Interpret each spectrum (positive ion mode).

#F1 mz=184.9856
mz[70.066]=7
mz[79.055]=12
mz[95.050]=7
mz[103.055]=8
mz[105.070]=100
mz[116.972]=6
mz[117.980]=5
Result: Reads as inorganic or metal-containing ion. This scan alone may not settle the call. The spectrum may be mixed. Elutes at 56 s. Energy setting: 57.

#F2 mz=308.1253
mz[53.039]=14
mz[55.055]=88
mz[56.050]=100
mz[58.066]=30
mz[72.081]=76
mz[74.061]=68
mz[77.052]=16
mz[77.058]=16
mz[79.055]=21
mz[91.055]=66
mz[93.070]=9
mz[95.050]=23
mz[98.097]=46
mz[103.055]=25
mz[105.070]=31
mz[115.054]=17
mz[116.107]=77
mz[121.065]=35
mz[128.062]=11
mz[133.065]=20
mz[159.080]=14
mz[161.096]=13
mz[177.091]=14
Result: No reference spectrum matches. No confident formula. Small ions: 121.065 C8H9O+, 116.107 C6H14NO+, 115.054 C9H7+, 105.070 C8H9+, 103.055 C8H7+, 98.097 C6H12N+, 95.050 C6H7O+, 93.070 C7H9+, 91.055 C7H7+, 79.055 C6H7+, 74.061 C3H8NO+, 72.081 C4H10N+, 56.050 C3H6N+, 55.055 C4H7+, 53.039 C4H5+. Possible markers: 91.055 (benzyl or tropylium). The spectrum may be mixed. Elutes at 56 s. Energy setting: 57.

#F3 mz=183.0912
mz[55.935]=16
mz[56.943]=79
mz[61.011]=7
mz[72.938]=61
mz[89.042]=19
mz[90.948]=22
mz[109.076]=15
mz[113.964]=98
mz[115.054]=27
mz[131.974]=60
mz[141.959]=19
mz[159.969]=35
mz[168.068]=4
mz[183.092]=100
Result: Tentative composition C12H11N2+. Some main peaks are unassigned, so the spectrum may be mixed. The spectrum may be mixed. Elutes at 56 s. Energy setting: 57.

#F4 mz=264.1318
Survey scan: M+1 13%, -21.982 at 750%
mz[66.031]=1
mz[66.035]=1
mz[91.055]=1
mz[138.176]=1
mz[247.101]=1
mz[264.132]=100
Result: [M+Na]+ of C11H19N3O3; a weak lead is CC(C)CC1NC(=O)C(CCC(N)=O)NC1=O or something close to it. Class: Carboxylic acids and derivatives. Another ion of the same compound would help confirm this. Elutes at 57 s. Energy setting: 57.
Fragment ions: 66.031 C2H5NNa+ | 66.035 C4H4N+ | 91.055 C7H7+ | 264.132 C11H19N3NaO3+ (precursor)

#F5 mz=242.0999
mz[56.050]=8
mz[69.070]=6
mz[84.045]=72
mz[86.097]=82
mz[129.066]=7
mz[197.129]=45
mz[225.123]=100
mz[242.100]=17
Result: Composition C9H17NNaO5+; not identified further. Another ion of the same compound would help confirm this. The spectrum may be mixed. Elutes at 58 s. Energy setting: 57.
Fragment ions: 56.050 C3H6N+ | 69.070 C5H9+ | 84.045 C4H6NO+ | 86.097 C5H12N+ | 242.100 C9H17NNaO5+ (precursor)

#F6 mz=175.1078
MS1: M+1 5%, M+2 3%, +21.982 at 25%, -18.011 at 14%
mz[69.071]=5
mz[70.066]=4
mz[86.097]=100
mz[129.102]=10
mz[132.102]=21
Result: [M+H]+ of C7H14N2O3; a weak lead is 2-(carbamoylamino)-3-methylpentanoic acid, CCC(C)C(NC(N)=O)C(=O)O or something close to it. Class: Carboxylic acids and derivatives. Elutes at 58 s. Energy setting: 57.
Ranked candidates for C7H14N2O3 [M+H]+: 2-(carbamoylamino)-3-methylpentanoic acid, CCC(C)C(NC(N)=O)C(=O)O 40% | CC(C)CC(NC(N)=O)C(=O)O 4% | other 56%
Fragment ions: 69.071 C5H9+ | 70.066 C4H8N+ | 86.097 C5H12N+ (C2H3NO3 lost) | 129.102 C6H13N2O+ (CH2O2 lost) | 132.102 C6H14NO2+ (HNCO lost)

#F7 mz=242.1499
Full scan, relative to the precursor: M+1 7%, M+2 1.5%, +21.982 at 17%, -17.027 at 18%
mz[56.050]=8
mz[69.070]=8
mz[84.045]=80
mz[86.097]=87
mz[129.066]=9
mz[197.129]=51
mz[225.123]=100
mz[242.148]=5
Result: [M+H]+ of C11H19N3O3; a weak lead is CC(C)CC1NC(=O)C(CCC(N)=O)NC1=O or something close to it. Class: Carboxylic acids and derivatives. Elutes at 59 s. Energy setting: 57.
Ranked candidates for C11H19N3O3 [M+H]+: CC(C)CC1NC(=O)C(CCC(N)=O)NC1=O 64% | 3-(5-butan-2-yl-3,6-dioxopiperazin-2-yl)propanamide, CCC(C)C1NC(=O)C(CCC(N)=O)NC1=O (in silico) 3% | other 33%
Fragment ions: 56.050 C3H6N+ | 69.070 C5H9+ | 84.045 C4H6NO+ | 86.097 C5H12N+ | 129.066 C5H9N2O2+ | 197.129 C10H17N2O2+ (CH3NO lost) | 225.123 C11H17N2O3+ (NH3 lost) | 242.148 C11H20N3O3+ (precursor)

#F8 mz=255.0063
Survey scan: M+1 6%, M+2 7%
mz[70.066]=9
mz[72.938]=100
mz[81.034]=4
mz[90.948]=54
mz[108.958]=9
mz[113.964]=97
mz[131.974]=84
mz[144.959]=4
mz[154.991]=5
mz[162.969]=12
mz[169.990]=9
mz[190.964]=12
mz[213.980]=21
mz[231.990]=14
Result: Reads as inorganic or metal-containing ion. Elutes at 59 s. Energy setting: 57.

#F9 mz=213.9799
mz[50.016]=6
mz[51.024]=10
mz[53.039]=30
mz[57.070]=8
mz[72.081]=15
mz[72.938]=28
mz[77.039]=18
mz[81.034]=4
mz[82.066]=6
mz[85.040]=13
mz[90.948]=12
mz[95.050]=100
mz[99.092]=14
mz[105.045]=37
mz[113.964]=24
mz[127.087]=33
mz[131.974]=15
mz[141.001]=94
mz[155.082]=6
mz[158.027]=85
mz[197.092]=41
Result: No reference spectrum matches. No confident formula. Small ions: 51.024 C4H3+. The spectrum may be mixed. Elutes at 60 s. Energy setting: 57.

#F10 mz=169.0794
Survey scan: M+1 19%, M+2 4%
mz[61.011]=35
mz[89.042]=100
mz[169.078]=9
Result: Tentative composition C8H13N2S+. Elutes at 61 s. Energy setting: 57.
Fragment ions: 61.011 C2H5S+ | 89.042 C4H9S+ (C4H4N2 lost) | 169.078 C8H13N2S+ (precursor)

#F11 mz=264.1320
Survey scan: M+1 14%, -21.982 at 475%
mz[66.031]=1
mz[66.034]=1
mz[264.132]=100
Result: [M+Na]+ of C11H19N3O3; a weak lead is CC(C)CC1NC(=O)C(CCC(N)=O)NC1=O or something close to it. Class: Carboxylic acids and derivatives. Another ion of the same compound would help confirm this. Elutes at 61 s. Energy setting: 57.
Fragment ions: 66.031 C2H5NNa+ | 66.034 C4H4N+ | 264.132 C11H19N3NaO3+ (precursor)

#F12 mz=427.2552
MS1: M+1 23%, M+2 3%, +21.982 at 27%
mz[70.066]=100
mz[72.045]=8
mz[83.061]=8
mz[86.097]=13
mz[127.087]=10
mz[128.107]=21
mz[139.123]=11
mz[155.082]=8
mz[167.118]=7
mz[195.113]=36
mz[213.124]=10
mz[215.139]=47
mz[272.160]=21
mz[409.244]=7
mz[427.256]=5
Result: Likely formula C20H34N4O6 ([M+H]+, ion C20H35N4O6+). Class: Polypeptides. Elutes at 63 s. Energy setting: 57.
Ranked candidates for C20H34N4O6 [M+H]+: CC(=O)NC(CC(C)C)C(=O)NCC(=O)N1CCCC1C(=O)NC(C(=O)O)C(C)C (in silico) 12% | other 88%
Fragment ions: 70.066 C4H8N+ | 72.045 C3H6NO+ | 83.061 C4H7N2+ | 86.097 C5H12N+ | 127.087 C6H11N2O+ | 128.107 C7H14NO+ | 139.123 C8H15N2+ | 155.082 C7H11N2O2+ | 167.118 C9H15N2O+ | 195.113 C10H15N2O2+ | 213.124 C10H17N2O3+ | 215.139 C10H19N2O3+ | 272.160 C12H22N3O4+ | 427.256 C20H35N4O6+ (precursor)

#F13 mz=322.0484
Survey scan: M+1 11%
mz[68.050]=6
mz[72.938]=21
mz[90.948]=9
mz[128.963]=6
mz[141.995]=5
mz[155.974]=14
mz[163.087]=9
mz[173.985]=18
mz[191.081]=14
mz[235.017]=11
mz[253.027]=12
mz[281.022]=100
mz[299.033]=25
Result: Probably not a sample metabolite as such: iron adduct ion, FeC12H16N3O4+. Elutes at 64 s. Energy setting: 57.

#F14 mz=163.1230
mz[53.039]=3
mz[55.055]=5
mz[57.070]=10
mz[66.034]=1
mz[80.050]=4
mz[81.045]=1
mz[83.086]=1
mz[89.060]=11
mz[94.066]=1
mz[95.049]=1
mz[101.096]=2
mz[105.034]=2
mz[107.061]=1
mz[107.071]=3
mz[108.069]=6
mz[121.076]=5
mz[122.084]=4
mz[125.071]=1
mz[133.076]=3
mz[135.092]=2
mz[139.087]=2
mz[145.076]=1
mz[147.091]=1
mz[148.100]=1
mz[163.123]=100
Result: Composition C10H15N2+; not identified further. Class: Diazines. The spectrum may be mixed. Elutes at 66 s. Energy setting: 57.
Ranked candidates for C10H14N2 [M+H]+: CC(C)=Cc1nc(C)cnc1C (in silico) 5% | 3,5-dimethyl-2-(2-methylprop-1-enyl)pyrazine, CC(C)=Cc1ncc(C)nc1C 4% | CC(C)=Cc1cnc(C)c(C)n1 (in silico) 3% | other 88%
Fragment ions: 53.039 C4H5+ | 55.055 C4H7+ | 57.070 C4H9+ | 66.034 C4H4N+ (C6H11N lost) | 80.050 C5H6N+ (C5H9N lost) | 81.045 C4H5N2+ (C6H10 lost) | 83.086 C6H11+ (C4H4N2 lost) | 94.066 C6H8N+ (C4H7N lost) | 107.061 C6H7N2+ (C4H8 lost) | 108.069 C6H8N2+• | 121.076 C7H9N2+ (C3H6 lost) | 122.084 C7H10N2+• | 133.076 C8H9N2+ (C2H6 lost) | 135.092 C8H11N2+ (C2H4 lost) | 147.091 C9H11N2+ (CH4 lost) | 163.123 C10H15N2+ (precursor)

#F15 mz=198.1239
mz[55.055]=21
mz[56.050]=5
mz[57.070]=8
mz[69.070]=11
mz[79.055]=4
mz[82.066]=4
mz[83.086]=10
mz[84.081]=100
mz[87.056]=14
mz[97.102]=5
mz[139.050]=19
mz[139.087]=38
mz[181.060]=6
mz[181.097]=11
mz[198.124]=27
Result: Tentative composition C9H16N3O2+. The spectrum may be mixed. Elutes at 68 s. Energy setting: 57.
Fragment ions: 55.055 C4H7+ | 56.050 C3H6N+ | 57.070 C4H9+ | 69.070 C5H9+ | 79.055 C6H7+ | 82.066 C5H8N+ | 83.086 C6H11+ | 84.081 C5H10N+ | 87.056 C3H7N2O+ | 97.102 C7H13+ | 139.050 C6H7N2O2+ (C3H9N lost) | 139.087 C7H11N2O+ (C2H5NO lost) | 181.097 C9H13N2O2+ (NH3 lost) | 198.124 C9H16N3O2+ (precursor)

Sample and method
Instrument: Thermo Q Exactive HF hybrid Orbitrap
Material: bacterial growth medium
Dose: 20 µM
Medium: Brain Heart Infusion
Run type: medium control
Treatment: Betaxololhydrochloride
Project: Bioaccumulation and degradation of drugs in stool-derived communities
